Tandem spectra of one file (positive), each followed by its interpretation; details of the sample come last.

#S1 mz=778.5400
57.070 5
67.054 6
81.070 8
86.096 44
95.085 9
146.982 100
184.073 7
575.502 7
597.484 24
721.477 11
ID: Formula: undetermined. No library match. tR 0.6 min.

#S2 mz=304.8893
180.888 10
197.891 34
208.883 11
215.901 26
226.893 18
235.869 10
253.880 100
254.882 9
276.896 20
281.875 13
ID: Likely inorganic or metal-containing ion. tR 0.8 min.

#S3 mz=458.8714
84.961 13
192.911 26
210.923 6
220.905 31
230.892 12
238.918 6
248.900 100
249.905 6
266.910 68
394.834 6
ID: Likely inorganic or metal-containing ion. tR 0.9 min.

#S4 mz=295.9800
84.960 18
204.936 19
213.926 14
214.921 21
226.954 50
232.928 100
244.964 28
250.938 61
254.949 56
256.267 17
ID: Likely inorganic or metal-containing ion. tR 4.6 min.

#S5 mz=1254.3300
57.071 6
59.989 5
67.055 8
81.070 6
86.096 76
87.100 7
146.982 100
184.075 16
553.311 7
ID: Formula: undetermined. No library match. tR 6.0 min.

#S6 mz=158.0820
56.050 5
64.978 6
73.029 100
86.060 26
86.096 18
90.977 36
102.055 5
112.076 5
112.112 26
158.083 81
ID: Formula: undetermined. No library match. tR 6.0 min.

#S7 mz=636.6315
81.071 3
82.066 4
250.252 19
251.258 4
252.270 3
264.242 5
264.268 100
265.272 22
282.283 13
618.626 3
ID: C41H82NO3+; most likely C41H81NO3 as [M+H]+. No structure assigned. A better scan would help confirm this. tR 6.0 min.
Fragment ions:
  264.268: C18H34N+
  250.252: C17H32N+

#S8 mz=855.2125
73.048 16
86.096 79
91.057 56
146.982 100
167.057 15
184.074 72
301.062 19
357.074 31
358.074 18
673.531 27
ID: Formula: undetermined. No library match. tR 6.1 min.

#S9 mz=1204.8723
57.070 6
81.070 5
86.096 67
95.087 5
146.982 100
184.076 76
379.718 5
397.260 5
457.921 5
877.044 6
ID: Formula: undetermined. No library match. tR 6.2 min.

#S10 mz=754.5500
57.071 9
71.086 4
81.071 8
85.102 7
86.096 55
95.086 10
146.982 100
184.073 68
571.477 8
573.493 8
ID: Formula: undetermined. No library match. tR 6.3 min.

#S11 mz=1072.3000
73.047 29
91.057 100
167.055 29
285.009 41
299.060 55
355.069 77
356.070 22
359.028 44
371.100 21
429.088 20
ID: Likely siloxane background ion. tR 6.8 min.

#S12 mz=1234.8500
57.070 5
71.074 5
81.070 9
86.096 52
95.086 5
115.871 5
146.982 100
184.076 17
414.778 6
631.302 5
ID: Formula: undetermined. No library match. tR 7.1 min.

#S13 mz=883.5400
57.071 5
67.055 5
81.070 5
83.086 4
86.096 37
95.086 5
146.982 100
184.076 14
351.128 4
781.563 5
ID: Formula: undetermined. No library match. tR 7.4 min.

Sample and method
Instrument: Q Exactive
Study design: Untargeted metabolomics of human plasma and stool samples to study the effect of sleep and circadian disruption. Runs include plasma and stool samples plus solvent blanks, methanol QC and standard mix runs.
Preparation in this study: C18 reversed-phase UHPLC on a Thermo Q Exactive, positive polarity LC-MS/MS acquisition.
This injection: method: C18 RP-UHPLC, positive mode, Q Exactive; run type: pooled QC
Project: ONR HumanStudy
Accession: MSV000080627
